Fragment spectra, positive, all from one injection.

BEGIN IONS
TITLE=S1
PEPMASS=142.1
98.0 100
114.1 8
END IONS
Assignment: Best ion formula, uncertain: C6H12N3O+. A better scan would help confirm this. Retention time: 14.5 min. Collision energy 35.

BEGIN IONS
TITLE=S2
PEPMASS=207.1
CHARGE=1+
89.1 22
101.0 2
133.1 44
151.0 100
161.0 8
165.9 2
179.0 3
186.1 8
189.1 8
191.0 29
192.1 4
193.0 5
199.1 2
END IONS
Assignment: Composition C11H15N2O2+; not identified further. Another ion of the same compound would help confirm this. Retention time: 15.0 min. Collision energy 35.

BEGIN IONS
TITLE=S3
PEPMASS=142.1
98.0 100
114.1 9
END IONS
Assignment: Composition C6H12N3O+; not identified further. A better scan would help confirm this. Retention time: 15.3 min. Collision energy 35.

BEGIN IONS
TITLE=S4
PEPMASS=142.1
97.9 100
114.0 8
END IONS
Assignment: Composition C6H12N3O+; not identified further. A better scan would help confirm this. Retention time: 15.5 min. Collision energy 35.

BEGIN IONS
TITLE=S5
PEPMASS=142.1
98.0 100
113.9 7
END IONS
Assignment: Best ion formula, uncertain: C6H12N3O+. A better scan would help confirm this. Retention time: 15.0 min. Collision energy 35.

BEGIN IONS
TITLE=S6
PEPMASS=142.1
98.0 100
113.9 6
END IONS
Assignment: Best ion formula, uncertain: C6H12N3O+. A better scan would help confirm this. Retention time: 14.6 min. Collision energy 35.

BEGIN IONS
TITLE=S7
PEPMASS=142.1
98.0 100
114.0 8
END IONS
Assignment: Best ion formula, uncertain: C6H12N3O+. A better scan would help confirm this. Retention time: 14.7 min. Collision energy 35.

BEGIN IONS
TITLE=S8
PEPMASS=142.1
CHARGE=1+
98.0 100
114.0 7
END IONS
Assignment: Best ion formula, uncertain: C6H12N3O+. A better scan would help confirm this. Retention time: 15.1 min. Collision energy 35.

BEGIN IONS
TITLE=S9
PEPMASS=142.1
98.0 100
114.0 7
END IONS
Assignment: Best ion formula, uncertain: C6H12N3O+. A better scan would help confirm this. Retention time: 14.6 min. Collision energy 35.

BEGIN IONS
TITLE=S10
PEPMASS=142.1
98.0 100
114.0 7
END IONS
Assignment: Best ion formula, uncertain: C6H12N3O+. A better scan would help confirm this. Retention time: 15.9 min. Collision energy 35.

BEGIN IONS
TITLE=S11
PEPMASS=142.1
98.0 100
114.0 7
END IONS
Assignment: Best ion formula, uncertain: C6H12N3O+. A better scan would help confirm this. Retention time: 15.1 min. Collision energy 35.

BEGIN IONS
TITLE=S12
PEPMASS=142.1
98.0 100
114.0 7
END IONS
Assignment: Composition C6H12N3O+; not identified further. A better scan would help confirm this. Retention time: 15.5 min. Collision energy 35.

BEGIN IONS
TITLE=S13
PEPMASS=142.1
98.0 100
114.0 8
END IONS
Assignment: Best ion formula, uncertain: C6H12N3O+. A better scan would help confirm this. The spectrum may be mixed. Retention time: 14.6 min. Collision energy 35.

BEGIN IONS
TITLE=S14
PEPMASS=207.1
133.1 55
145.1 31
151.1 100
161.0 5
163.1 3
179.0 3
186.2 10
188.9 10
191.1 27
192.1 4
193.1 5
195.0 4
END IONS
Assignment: Best ion formula, uncertain: C11H15N2O2+. Another ion of the same compound would help confirm this. Retention time: 15.1 min. Collision energy 35.

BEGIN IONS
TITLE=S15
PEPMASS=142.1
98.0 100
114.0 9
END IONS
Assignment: Best ion formula, uncertain: C6H12N3O+. A better scan would help confirm this. Retention time: 14.5 min. Collision energy 35.

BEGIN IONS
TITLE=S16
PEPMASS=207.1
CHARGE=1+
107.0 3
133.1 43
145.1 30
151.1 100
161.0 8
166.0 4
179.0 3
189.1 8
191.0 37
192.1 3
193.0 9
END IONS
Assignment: Best ion formula, uncertain: C11H15N2O2+. Another ion of the same compound would help confirm this. Retention time: 14.9 min. Collision energy 35.

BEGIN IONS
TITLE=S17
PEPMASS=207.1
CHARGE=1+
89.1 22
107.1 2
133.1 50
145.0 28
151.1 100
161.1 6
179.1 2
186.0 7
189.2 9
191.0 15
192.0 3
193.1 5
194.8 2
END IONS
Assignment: Composition C11H15N2O2+; not identified further. Another ion of the same compound would help confirm this. Retention time: 14.9 min. Collision energy 35.

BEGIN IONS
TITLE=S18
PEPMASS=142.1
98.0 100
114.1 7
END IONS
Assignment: Best ion formula, uncertain: C6H12N3O+. A better scan would help confirm this. Retention time: 14.7 min. Collision energy 35.

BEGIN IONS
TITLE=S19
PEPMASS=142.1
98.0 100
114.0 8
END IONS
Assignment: Best ion formula, uncertain: C6H12N3O+. A better scan would help confirm this. Retention time: 14.7 min. Collision energy 35.

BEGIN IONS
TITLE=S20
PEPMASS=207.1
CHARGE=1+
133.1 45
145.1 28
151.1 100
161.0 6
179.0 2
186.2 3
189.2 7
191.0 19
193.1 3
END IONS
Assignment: Best ion formula, uncertain: C11H15N2O2+. Another ion of the same compound would help confirm this. Retention time: 14.9 min. Collision energy 35.

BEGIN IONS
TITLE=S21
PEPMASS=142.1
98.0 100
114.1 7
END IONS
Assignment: Best ion formula, uncertain: C6H12N3O+. A better scan would help confirm this. Retention time: 15.2 min. Collision energy 35.

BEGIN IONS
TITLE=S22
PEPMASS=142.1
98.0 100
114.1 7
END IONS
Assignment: Best ion formula, uncertain: C6H12N3O+. A better scan would help confirm this. Retention time: 15.0 min. Collision energy 35.

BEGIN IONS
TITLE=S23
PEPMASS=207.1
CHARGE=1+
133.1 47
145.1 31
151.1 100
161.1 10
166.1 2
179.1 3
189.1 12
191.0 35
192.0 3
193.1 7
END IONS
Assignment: Best ion formula, uncertain: C11H15N2O2+. Another ion of the same compound would help confirm this. Retention time: 14.8 min. Collision energy 35.

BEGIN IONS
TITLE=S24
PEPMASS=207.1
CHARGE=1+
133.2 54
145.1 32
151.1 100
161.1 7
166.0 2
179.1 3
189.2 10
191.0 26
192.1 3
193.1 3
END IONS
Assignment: Best ion formula, uncertain: C11H15N2O2+. Another ion of the same compound would help confirm this. Retention time: 14.8 min. Collision energy 35.

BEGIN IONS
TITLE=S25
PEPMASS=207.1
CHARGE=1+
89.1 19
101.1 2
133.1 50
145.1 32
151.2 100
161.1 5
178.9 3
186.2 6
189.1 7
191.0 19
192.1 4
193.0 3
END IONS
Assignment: Composition C11H15N2O2+; not identified further. Another ion of the same compound would help confirm this. Retention time: 15.0 min. Collision energy 35.

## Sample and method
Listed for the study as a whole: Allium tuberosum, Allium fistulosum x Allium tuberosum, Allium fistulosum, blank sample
MS platform: LTQ-FT (Thermo Fisher Scientific)
This injection: organism: Allium fistulosum; cultivar: Nissatonegi; tissue: leaf
Study: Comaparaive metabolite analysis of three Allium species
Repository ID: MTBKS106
